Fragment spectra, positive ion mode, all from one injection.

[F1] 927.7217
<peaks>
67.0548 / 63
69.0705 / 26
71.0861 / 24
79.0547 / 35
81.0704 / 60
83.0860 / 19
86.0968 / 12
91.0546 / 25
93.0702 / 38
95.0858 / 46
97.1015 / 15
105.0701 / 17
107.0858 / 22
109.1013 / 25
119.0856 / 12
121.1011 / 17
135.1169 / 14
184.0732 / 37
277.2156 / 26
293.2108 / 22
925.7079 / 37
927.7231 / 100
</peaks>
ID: Small ions: 135.1169 C10H15+, 121.1011 C9H13+, 119.0856 C9H11+, 109.1013 C8H13+, 107.0858 C8H11+, 105.0701 C8H9+, 97.1015 C7H13+, 95.0858 C7H11+, 93.0702 C7H9+, 91.0546 C7H7+, 86.0968 C5H12N+, 83.0860 C6H11+, 81.0704 C6H9+, 79.0547 C6H7+, 71.0861 C5H11+, 69.0705 C5H9+, 67.0548 C5H7+. Often a marker: 91.0546 (benzyl or tropylium); isomers are possible. tR 4.5 min.

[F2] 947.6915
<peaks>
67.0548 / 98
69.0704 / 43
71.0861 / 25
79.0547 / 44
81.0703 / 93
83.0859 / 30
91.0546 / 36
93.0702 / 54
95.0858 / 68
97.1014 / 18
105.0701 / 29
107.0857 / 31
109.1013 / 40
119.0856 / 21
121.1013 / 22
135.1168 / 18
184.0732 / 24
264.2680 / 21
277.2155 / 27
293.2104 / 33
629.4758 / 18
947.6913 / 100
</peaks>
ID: Small ions: 135.1168 C10H15+, 121.1013 C9H13+, 119.0856 C9H11+, 109.1013 C8H13+, 107.0857 C8H11+, 105.0701 C8H9+, 97.1014 C7H13+, 95.0858 C7H11+, 93.0702 C7H9+, 91.0546 C7H7+, 83.0859 C6H11+, 81.0703 C6H9+, 79.0547 C6H7+, 71.0861 C5H11+, 69.0704 C5H9+, 67.0548 C5H7+. Often a marker: 91.0546 (benzyl or tropylium); isomers are possible. tR 4.5 min.

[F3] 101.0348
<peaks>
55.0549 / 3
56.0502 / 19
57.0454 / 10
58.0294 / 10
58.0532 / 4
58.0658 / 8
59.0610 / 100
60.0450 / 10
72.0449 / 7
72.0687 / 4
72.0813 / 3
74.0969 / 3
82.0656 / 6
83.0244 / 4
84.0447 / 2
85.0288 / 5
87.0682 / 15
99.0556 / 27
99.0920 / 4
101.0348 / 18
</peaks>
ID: Likely formula C3H4N2O2 ([M+H]+, ion C3H5N2O2+). Much of the strong signal is not assigned to this ion. tR 4.5 min.

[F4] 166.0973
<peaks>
56.0502 / 14 C3H6N+
59.0610 / 6 C2H7N2+
68.0501 / 7 C4H6N+
81.0452 / 12 C4H5N2+
83.0244 / 12 C3H3N2O+
83.0608 / 36 C4H7N2+
95.0608 / 6 C5H7N2+
97.0764 / 11 C5H9N2+
98.0716 / 7 C4H8N3+
107.0606 / 13 C6H7N2+
109.0763 / 9 C6H9N2+
110.0716 / 6 C5H8N3+
120.0808 / 15
122.0713 / 20 C6H8N3+
123.0667 / 7
123.0800 / 9
123.0918 / 8 C7H11N2+
124.0508 / 9 C5H6N3O+
124.0870 / 100 C6H10N3+
125.0822 / 100
148.0867 / 21 C8H10N3+
166.0973 / 28 precursor
</peaks>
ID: Likely formula C8H11N3O ([M+H]+, ion C8H12N3O+). (p = 0.84). tR 4.6 min.
Chance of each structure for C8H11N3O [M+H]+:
9% N-(2,5-dimethylpyrimidin-4-yl)acetamide, CC(=O)Nc1nc(C)ncc1C (in silico)
4% CC(=O)Nc1cnc(C)nc1C (in silico)
4% CC(=O)Nc1nc(C)cnc1C (in silico)
83% other

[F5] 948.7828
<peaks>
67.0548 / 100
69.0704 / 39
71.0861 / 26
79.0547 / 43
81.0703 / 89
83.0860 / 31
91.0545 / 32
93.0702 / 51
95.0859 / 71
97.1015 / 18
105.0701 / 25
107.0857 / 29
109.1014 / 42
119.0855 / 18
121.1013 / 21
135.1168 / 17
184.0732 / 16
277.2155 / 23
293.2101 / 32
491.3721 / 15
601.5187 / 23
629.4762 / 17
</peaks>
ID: Small ions: 135.1168 C10H15+, 121.1013 C9H13+, 119.0855 C9H11+, 109.1014 C8H13+, 107.0857 C8H11+, 105.0701 C8H9+, 97.1015 C7H13+, 95.0859 C7H11+, 93.0702 C7H9+, 91.0545 C7H7+, 83.0860 C6H11+, 81.0703 C6H9+, 79.0547 C6H7+, 71.0861 C5H11+, 69.0704 C5H9+, 67.0548 C5H7+. Often a marker: 91.0545 (benzyl or tropylium); isomers are possible. tR 4.6 min.

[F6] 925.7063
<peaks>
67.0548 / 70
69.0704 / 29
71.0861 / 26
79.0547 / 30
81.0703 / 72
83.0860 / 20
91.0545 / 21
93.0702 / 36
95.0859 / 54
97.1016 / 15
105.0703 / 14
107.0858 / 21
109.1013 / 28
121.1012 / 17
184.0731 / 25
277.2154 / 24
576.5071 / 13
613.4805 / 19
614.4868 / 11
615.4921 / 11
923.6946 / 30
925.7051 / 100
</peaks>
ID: Small ions: 121.1012 C9H13+, 109.1013 C8H13+, 107.0858 C8H11+, 105.0703 C8H9+, 97.1016 C7H13+, 95.0859 C7H11+, 93.0702 C7H9+, 91.0545 C7H7+, 83.0860 C6H11+, 81.0703 C6H9+, 79.0547 C6H7+, 71.0861 C5H11+, 69.0704 C5H9+, 67.0548 C5H7+. Often a marker: 91.0545 (benzyl or tropylium); isomers are possible. tR 4.6 min.

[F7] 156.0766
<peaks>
55.0549 / 50 C4H7+
56.0502 / 52 C3H6N+
67.0548 / 69 C5H7+
69.0453 / 82 C3H5N2+
69.0704 / 59 C5H9+
70.0657 / 60 C4H8N+
72.0449 / 50 C3H6NO+
72.0813 / 51 C4H10N+
87.0557 / 40 C3H7N2O+
95.0607 / 49 C5H7N2+
95.0859 / 61
97.0653 / 42
97.0763 / 48 C5H9N2+
98.0478 / 76
109.1014 / 43
110.0716 / 89 C5H8N3+
111.0918 / 41
112.0873 / 100 C5H10N3+
114.0664 / 83 C4H8N3O+
114.1026 / 61
139.0742 / 74 C6H9N3O+•
154.0971 / 52
</peaks>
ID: Likely formula C6H9N3O2 ([M+H]+, ion C6H10N3O2+). (p = 0.75). tR 4.6 min.

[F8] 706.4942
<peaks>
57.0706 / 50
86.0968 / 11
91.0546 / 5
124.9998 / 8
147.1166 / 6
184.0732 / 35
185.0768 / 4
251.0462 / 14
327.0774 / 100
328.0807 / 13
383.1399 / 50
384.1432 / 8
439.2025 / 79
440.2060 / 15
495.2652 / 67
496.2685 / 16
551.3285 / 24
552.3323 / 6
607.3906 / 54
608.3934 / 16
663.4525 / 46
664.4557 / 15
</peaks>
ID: Small ions: 147.1166 C11H15+, 91.0546 C7H7+, 86.0968 C5H12N+, 57.0706 C4H9+. tR 4.6 min.

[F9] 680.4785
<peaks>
57.0706 / 57 C4H9+ (piece *C(C)(C)C)
86.0968 / 3
91.0545 / 7 C7H7+
147.1168 / 8 C11H15+
184.0729 / 10
233.0359 / 3
251.0462 / 17 C12H12O4P+
327.0773 / 100 C18H16O4P+
328.0807 / 16
383.1398 / 48 C22H24O4P+
384.1428 / 10
439.2025 / 69 C26H32O4P+
440.2059 / 19
495.2652 / 57 C30H40O4P+
496.2684 / 19
551.3275 / 21 C34H48O4P+
552.3340 / 6
607.3908 / 44 C38H56O4P+
608.3947 / 16
609.3958 / 3
663.4519 / 32
664.4545 / 14
</peaks>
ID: [M+NH4]+ of C42H63O4P, probably Tris(2,4-di-tert-butylphenyl)phosphate, CC(C)(C)c1ccc(OP(=O)(Oc2ccc(C(C)(C)C)cc2C(C)(C)C)Oc2ccc(C(C)(C)C)cc2C(C)(C)C)c(C(C)(C)C)c1. Class: Organic phosphoric acids and derivatives. (p = 0.72). tR 4.6 min.
Chance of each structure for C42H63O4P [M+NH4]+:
72% Tris(2,4-di-tert-butylphenyl)phosphate, CC(C)(C)c1ccc(OP(=O)(Oc2ccc(C(C)(C)C)cc2C(C)(C)C)Oc2ccc(C(C)(C)C)cc2C(C)(C)C)c(C(C)(C)C)c1
28% other

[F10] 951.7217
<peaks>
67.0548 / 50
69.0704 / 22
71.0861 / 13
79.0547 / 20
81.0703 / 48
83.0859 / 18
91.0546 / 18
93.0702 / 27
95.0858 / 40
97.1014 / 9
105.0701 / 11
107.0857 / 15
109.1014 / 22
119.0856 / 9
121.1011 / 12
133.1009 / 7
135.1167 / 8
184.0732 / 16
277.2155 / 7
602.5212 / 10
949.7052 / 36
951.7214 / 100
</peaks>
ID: Small ions: 135.1167 C10H15+, 133.1009 C10H13+, 121.1011 C9H13+, 119.0856 C9H11+, 109.1014 C8H13+, 107.0857 C8H11+, 105.0701 C8H9+, 97.1014 C7H13+, 95.0858 C7H11+, 93.0702 C7H9+, 91.0546 C7H7+, 83.0859 C6H11+, 81.0703 C6H9+, 79.0547 C6H7+, 71.0861 C5H11+, 69.0704 C5H9+, 67.0548 C5H7+. Often a marker: 91.0546 (benzyl or tropylium); isomers are possible. tR 4.6 min.

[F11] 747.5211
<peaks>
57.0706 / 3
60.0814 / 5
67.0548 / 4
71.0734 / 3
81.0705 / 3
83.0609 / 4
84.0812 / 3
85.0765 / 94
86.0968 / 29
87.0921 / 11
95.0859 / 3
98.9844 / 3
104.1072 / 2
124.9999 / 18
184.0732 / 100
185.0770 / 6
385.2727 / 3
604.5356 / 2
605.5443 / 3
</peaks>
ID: Small ions: 87.0921 C4H11N2+, 86.0968 C5H12N+, 85.0765 C4H9N2+, 60.0814 C3H10N+. tR 4.6 min.

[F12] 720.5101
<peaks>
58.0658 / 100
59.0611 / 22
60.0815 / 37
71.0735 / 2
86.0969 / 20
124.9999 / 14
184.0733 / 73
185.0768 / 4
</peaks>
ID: Small ions: 86.0969 C5H12N+, 60.0815 C3H10N+, 59.0611 C2H7N2+, 58.0658 C3H8N+. tR 4.6 min.

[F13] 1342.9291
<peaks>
147.1166 / 3
251.0461 / 8 C5H17O7P2+
327.0772 / 73 C11H21O7P2+
328.0806 / 10
383.1397 / 30
384.1435 / 5
439.2023 / 52
440.2059 / 11
495.2650 / 85
496.2684 / 20
551.3282 / 13
552.3309 / 4
607.3903 / 33
608.3932 / 10
663.4521 / 100
664.4556 / 33
665.4587 / 2
</peaks>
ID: Tentative composition C84H130NO8P2+. Class: Organic phosphoric acids and derivatives. This ion alone may not settle the call. (p = 0.83). tR 4.6 min.

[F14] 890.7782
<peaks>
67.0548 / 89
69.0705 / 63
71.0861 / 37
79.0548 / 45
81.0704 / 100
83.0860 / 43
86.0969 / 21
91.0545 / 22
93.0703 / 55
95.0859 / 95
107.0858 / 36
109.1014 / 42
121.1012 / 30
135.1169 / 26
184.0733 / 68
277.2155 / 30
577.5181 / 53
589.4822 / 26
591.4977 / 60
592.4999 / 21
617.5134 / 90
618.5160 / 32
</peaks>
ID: Small ions: 135.1169 C10H15+, 121.1012 C9H13+, 109.1014 C8H13+, 107.0858 C8H11+, 95.0859 C7H11+, 93.0703 C7H9+, 91.0545 C7H7+, 86.0969 C5H12N+, 83.0860 C6H11+, 81.0704 C6H9+, 79.0548 C6H7+, 71.0861 C5H11+, 69.0705 C5H9+, 67.0548 C5H7+. Often a marker: 91.0545 (benzyl or tropylium); isomers are possible. tR 4.7 min.

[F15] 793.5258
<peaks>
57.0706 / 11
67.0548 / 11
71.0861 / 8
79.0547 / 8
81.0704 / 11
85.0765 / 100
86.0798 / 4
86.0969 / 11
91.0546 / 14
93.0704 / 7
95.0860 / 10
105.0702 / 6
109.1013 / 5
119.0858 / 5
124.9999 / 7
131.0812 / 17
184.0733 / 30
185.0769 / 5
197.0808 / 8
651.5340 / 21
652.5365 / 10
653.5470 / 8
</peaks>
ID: Small ions: 131.0812 C5H11N2O2+, 105.0702 C8H9+, 95.0860 C7H11+, 93.0704 C7H9+, 91.0546 C7H7+, 86.0969 C5H12N+, 85.0765 C4H9N2+, 81.0704 C6H9+, 79.0547 C6H7+, 71.0861 C5H11+, 67.0548 C5H7+, 57.0706 C4H9+. tR 4.7 min.

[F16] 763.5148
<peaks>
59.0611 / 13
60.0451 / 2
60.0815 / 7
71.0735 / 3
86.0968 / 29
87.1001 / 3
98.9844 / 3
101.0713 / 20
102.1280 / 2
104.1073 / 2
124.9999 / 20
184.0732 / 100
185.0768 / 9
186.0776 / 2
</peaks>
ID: Small ions: 101.0713 C4H9N2O+, 86.0968 C5H12N+, 60.0815 C3H10N+, 59.0611 C2H7N2+. tR 4.7 min.

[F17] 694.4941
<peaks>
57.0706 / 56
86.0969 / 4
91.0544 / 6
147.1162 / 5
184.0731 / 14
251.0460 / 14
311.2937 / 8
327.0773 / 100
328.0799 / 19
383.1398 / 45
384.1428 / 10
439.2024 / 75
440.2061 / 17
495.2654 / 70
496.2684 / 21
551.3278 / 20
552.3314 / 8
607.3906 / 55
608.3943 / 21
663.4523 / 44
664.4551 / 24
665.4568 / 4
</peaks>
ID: Small ions: 91.0544 C7H7+, 57.0706 C4H9+. tR 4.7 min.

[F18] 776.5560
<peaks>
55.0550 / 4 C4H7+
60.0814 / 4 C3H10N+
67.0548 / 12 C5H7+
69.0705 / 4 C5H9+
70.0657 / 19 C4H8N+
79.0548 / 9 C6H7+
81.0704 / 11 C6H9+
86.0969 / 23 C5H12N+
91.0546 / 11 C7H7+
93.0703 / 8 C7H9+
95.0859 / 10 C7H11+
105.0702 / 5 C8H9+
112.0871 / 19
113.0712 / 4
114.0664 / 100
115.0867 / 5
124.9999 / 16 C2H6O4P+
184.0733 / 75
185.0768 / 7
385.2732 / 22
386.2766 / 6
392.2917 / 6 C20H43NO4P+
</peaks>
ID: Tentative composition C45H79NO7P+. Class: Glycerophospholipids. A better scan would help confirm this. (p = 0.77). tR 4.7 min.

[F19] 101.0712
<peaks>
55.0550 / 4
56.0502 / 18 C3H6N+
57.0454 / 9 C2H5N2+
58.0294 / 9 C2H4NO+
58.0532 / 4
58.0658 / 8 C3H8N+
59.0610 / 100 C2H7N2+
60.0450 / 10 C2H6NO+
60.0644 / 2
72.0449 / 8 C3H6NO+
72.0687 / 4
72.0814 / 3
74.0969 / 3
82.0656 / 8
83.0245 / 4
84.0448 / 2
85.0289 / 6
87.0683 / 17
99.0556 / 26
99.0919 / 3
101.0712 / 9 precursor
</peaks>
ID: Likely formula C4H8N2O ([M+H]+, ion C4H9N2O+). (p = 0.82). tR 4.7 min.

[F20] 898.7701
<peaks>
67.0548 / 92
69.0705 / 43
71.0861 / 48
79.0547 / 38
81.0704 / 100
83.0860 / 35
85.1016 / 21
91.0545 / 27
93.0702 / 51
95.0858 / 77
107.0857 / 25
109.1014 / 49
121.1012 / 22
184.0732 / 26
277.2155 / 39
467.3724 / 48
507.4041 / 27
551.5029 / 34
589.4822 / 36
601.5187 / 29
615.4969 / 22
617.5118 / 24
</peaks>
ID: Tentative composition C57H102NO6+. tR 4.7 min.

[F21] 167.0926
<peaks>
56.0502 / 9 C3H6N+
59.0610 / 6 C2H7N2+
81.0452 / 6 C4H5N2+
82.0656 / 5 C5H8N+
83.0608 / 19 C4H7N2+
84.0449 / 4 C4H6NO+
97.0764 / 5 C5H9N2+
98.0716 / 4 C4H8N3+
107.0605 / 8 C6H7N2+
109.0762 / 8 C6H9N2+
111.0918 / 5 C6H11N2+
120.0808 / 9
122.0713 / 13 C6H8N3+
123.0916 / 4
124.0870 / 70 C6H10N3+
125.0822 / 100 C5H9N4+
126.0856 / 5
142.9668 / 5
148.0864 / 7
150.1023 / 5
165.1132 / 12
167.0925 / 10 precursor
</peaks>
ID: Likely formula C7H10N4O ([M+H]+, ion C7H11N4O+). (p = 0.70). tR 4.7 min.

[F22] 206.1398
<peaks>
56.0502 / 61 C3H6N+
67.0548 / 31 C5H7+
68.0500 / 32 C4H6N+
73.0653 / 65
81.0452 / 34 C4H5N2+
83.0608 / 71 C4H7N2+
95.0607 / 62 C5H7N2+
97.0763 / 38 C5H9N2+
109.0762 / 35 C6H9N2+
110.0714 / 40 C5H8N3+
112.0873 / 32 C5H10N3+
115.9642 / 75
122.0715 / 72 C6H8N3+
124.0869 / 76 C6H10N3+
136.0865 / 36 C7H10N3+
137.0820 / 72 C6H9N4+
148.0866 / 71 C8H10N3+
163.0978 / 61 C8H11N4+
164.0926 / 70 C7H10N5+
165.1134 / 100 C8H13N4+
166.1085 / 37 C7H12N5+
206.1392 / 64 precursor
</peaks>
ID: The ion is C10H16N5+. A better scan would help confirm this. (p = 0.95). tR 4.7 min.

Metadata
Species: Mus musculus
MS platform: Q Exactive
Preparation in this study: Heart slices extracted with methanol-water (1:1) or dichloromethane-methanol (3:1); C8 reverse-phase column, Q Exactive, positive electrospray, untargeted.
Sample metadata: material: heart slices; method: C8 column, positive mode, Q Exactive; treatment: vehicle; extract: methanol-water (1:1); latitude and longitude as deposited: 35.19 N, 97.44 W
Dataset: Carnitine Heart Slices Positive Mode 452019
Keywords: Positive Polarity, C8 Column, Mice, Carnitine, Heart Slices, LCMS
